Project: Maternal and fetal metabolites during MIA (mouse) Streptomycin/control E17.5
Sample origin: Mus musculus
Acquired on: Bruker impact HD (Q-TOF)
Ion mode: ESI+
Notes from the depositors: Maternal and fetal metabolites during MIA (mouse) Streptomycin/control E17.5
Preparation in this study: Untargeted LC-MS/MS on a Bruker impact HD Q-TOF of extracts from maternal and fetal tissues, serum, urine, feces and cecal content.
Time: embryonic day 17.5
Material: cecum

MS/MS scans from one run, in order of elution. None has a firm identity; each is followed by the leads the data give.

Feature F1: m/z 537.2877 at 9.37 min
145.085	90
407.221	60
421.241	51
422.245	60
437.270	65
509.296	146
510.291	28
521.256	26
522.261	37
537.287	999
Ion C33H37N4O3+, likely [M+H]+ of C33H36N4O3; structure open. This scan alone may not settle the call.
Peak assignments: 537.287 precursor; 521.256 C32H33N4O3+ loss of CH4; 437.270 C29H33N4+ loss of C4H4O3; 421.241 C28H29N4+ loss of C5H8O3; 407.221 C27H27N4+ loss of C6H10O3

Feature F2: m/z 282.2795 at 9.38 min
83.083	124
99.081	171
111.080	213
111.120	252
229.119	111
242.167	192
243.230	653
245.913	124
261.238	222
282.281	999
Best ion formula, uncertain: C18H36NO+. Some main peaks are unassigned, so the spectrum may be mixed.

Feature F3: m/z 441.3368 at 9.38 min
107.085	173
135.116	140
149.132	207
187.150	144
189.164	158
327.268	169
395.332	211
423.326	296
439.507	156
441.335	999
Ion formula C29H45O3+; adduct and structure open.

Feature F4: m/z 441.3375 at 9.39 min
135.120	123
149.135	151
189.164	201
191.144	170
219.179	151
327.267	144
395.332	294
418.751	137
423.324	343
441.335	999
Ion formula C29H45O3+; adduct and structure open.

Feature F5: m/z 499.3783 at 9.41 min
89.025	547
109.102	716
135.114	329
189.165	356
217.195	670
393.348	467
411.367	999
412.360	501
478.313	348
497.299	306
Best ion formula, uncertain: C32H51O4+. This scan alone may not settle the call. Some main peaks are unassigned, so the spectrum may be mixed.

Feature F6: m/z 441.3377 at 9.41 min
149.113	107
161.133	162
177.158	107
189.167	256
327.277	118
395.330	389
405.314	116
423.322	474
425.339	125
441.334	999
Ion formula C29H45O3+; adduct and structure open.

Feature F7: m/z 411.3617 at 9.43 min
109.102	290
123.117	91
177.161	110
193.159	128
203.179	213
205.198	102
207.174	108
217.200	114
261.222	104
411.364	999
Ion C29H47O+, likely [M+H]+ of C29H46O; structure open.
Candidates for C29H46O [M+H]+, with the chance of each: CC1(C)CCC2CCC3(C)C(=CCC4C5(C)CCC(=O)C(C)(C)C5CCC43C)C2C1 0.14; CC1CCC2(C)CCC3(C)C(=CCC4C5(C)CCC(=O)C(C)C5CCC43C)C2C1C 0.03; something else 0.83
Peak assignments: 411.364 precursor; 261.222 C18H29O+ loss of C11H18; 207.174 C14H23O+; 203.179 C15H23+; 193.159 C13H21O+; 123.117 C9H15+; 109.102 C8H13+

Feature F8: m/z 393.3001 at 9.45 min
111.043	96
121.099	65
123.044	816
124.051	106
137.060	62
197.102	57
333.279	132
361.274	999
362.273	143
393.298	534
Ion C24H41O4+, likely [M+H]+ of C24H40O4; structure open.
Peak assignments: 393.298 precursor; 361.274 C23H37O3+ loss of CH4O; 333.279 C22H37O2+ loss of C2H4O2; 137.060 C8H9O2+; 123.044 C7H7O2+; 111.043 C6H7O2+

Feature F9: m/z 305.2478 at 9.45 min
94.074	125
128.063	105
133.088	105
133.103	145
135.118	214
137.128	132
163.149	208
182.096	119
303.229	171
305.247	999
Ion formula C20H33O2+; adduct and structure open.

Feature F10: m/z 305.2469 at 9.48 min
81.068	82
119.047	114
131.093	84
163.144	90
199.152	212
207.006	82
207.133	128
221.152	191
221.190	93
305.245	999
Unknown.

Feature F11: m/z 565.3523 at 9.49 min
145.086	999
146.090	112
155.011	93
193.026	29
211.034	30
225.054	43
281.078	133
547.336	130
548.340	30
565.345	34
Ion C28H54O9P+, likely [M+H]+ of C28H53O9P; structure open. Likely class: Glycerophospholipids.
Peak assignments: 565.345 precursor; 547.336 C28H52O8P+ loss of H2O; 281.078 C10H18O7P+; 155.011 C3H8O5P+; 145.086 C7H13O3+

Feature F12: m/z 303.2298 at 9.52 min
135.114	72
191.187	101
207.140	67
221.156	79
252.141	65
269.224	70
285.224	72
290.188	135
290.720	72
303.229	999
Best ion formula, uncertain: C20H31O2+. This scan alone may not settle the call.

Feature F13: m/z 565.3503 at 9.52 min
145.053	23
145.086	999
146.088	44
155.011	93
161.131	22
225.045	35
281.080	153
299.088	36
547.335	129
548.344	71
Ion C28H54O9P+, likely [M+H]+ of C28H53O9P; structure open. Likely class: Glycerophospholipids.
Peak assignments: 155.011 C3H8O5P+; 145.086 C7H13O3+

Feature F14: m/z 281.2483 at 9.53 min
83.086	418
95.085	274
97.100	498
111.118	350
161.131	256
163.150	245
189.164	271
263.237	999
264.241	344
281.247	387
Ion C18H33O2+, likely [M+H]+ of C18H32O2; structure open. Likely class: Fatty Acyls.
Peak assignments: 281.247 precursor; 263.237 C18H31O+ loss of H2O; 111.118 C8H15+ loss of C10H18O2; 97.100 C7H13+ loss of C11H20O2; 95.085 C7H11+ loss of C11H22O2; 83.086 C6H11+ loss of C12H22O2

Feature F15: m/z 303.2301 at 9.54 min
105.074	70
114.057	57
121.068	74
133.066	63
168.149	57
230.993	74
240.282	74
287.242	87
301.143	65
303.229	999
Best ion formula, uncertain: C20H31O2+. This scan alone may not settle the call.

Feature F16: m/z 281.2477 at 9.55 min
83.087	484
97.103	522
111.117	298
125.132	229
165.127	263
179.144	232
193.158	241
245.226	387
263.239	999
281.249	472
Ion C18H33O2+, likely [M+H]+ of C18H32O2; structure open. Likely class: Fatty Acyls.
Peak assignments: 281.249 precursor; 263.239 C18H31O+ loss of H2O; 245.226 C18H29+ loss of 2 H2O; 193.158 C13H21O+ loss of C5H12O; 179.144 C12H19O+ loss of C6H14O; 165.127 C11H17O+ loss of C7H16O; 125.132 C9H17+ loss of C9H16O2; 111.117 C8H15+ loss of C10H18O2; 97.103 C7H13+ loss of C11H20O2

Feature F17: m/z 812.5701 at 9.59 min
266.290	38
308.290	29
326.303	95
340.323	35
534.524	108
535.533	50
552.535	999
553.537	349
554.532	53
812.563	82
Ion C41H83NO12P+, likely [M+H]+ of C41H82NO12P; structure open.
Peak assignments: 812.563 precursor; 554.532 C38H68NO+; 552.535 C35H70NO3+; 534.524 C35H68NO2+; 326.303 C20H40NO2+

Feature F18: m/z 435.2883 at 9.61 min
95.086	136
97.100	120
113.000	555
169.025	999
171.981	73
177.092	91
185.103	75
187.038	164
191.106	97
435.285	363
Best ion formula, uncertain: C22H44O6P+. Another ion of the same compound would help confirm this.
Peak assignments: 191.106 C12H15O2+; 177.092 C11H13O2+; 169.025 C4H10O5P+; 113.000 CH6O4P+; 97.100 C7H13+; 95.086 C7H11+

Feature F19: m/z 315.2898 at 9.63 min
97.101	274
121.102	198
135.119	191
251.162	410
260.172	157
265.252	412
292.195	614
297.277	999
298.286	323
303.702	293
Ion formula C19H39O3+; adduct and structure open.

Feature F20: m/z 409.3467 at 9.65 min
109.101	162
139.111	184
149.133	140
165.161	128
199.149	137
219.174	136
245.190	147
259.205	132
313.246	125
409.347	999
Best ion formula, uncertain: C29H45O+.
Peak assignments: 409.347 precursor; 259.205 C18H27O+ loss of C11H18; 245.190 C17H25O+ loss of C12H20; 219.174 C15H23O+ loss of C14H22; 199.149 C15H19+; 149.133 C11H17+; 139.111 C9H15O+; 109.101 C8H13+

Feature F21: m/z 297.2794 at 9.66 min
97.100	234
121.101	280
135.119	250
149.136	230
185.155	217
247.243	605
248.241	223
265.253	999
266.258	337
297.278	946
Ion formula C19H37O2+; adduct and structure open. Likely class: Fatty Acyls.
Peak assignments: 297.278 precursor; 265.253 C18H33O+ loss of CH4O; 247.243 C18H31+ loss of CH6O2; 121.101 C9H13+ loss of C10H24O2; 97.100 C7H13+

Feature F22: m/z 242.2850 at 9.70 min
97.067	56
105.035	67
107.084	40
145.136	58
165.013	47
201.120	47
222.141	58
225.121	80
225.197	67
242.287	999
Best ion formula, uncertain: C16H36N+.

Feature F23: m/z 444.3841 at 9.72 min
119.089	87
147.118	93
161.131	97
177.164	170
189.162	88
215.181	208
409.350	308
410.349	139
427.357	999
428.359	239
Best ion formula, uncertain: C29H50NO2+.
Peak assignments: 427.357 C29H47O2+ loss of NH3; 409.350 C29H45O+ loss of H2O + NH3; 215.181 C16H23+; 177.164 C13H21+; 147.118 C11H15+

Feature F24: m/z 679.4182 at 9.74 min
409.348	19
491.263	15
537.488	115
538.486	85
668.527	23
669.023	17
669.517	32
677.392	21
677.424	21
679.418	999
Ion formula C39H60NaO8+; adduct and structure open. Another ion of the same compound would help confirm this.

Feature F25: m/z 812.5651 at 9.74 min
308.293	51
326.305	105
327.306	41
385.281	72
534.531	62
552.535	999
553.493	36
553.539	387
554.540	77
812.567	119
Ion C41H83NO12P+, likely [M+H]+ of C41H82NO12P; structure open.
Peak assignments: 812.567 precursor; 552.535 C35H70NO3+; 327.306 C24H39+; 326.305 C20H40NO2+; 308.293 C20H38NO+

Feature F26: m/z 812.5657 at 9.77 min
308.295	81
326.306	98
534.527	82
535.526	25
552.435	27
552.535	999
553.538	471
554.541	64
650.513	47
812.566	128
Ion C41H83NO12P+, likely [M+H]+ of C41H82NO12P; structure open.
Peak assignments: 812.566 precursor; 650.513 C35H73NO7P+ loss of C6H10O5; 552.535 C35H70NO3+; 534.527 C35H68NO2+; 326.306 C20H40NO2+; 308.295 C20H38NO+

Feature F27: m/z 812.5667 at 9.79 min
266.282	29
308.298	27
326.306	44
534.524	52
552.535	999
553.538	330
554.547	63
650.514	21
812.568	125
Ion C41H83NO12P+, likely [M+H]+ of C41H82NO12P; structure open.
Peak assignments: 812.568 precursor; 552.535 C35H70NO3+; 534.524 C35H68NO2+; 326.306 C20H40NO2+

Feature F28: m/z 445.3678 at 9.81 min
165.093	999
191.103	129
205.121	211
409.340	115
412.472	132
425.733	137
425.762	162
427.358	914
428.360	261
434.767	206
Best ion formula, uncertain: C29H49O3+. This scan alone may not settle the call.

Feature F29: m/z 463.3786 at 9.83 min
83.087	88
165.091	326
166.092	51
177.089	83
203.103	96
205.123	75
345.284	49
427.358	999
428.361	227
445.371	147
Best ion formula, uncertain: C29H51O4+. Another ion of the same compound would help confirm this.
Peak assignments: 445.371 C29H49O3+ loss of H2O; 427.358 C29H47O2+ loss of 2 H2O; 205.123 C13H17O2+; 165.091 C10H13O2+

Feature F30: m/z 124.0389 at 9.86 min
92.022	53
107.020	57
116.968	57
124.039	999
Best ion formula, uncertain: C6H6NO2+.
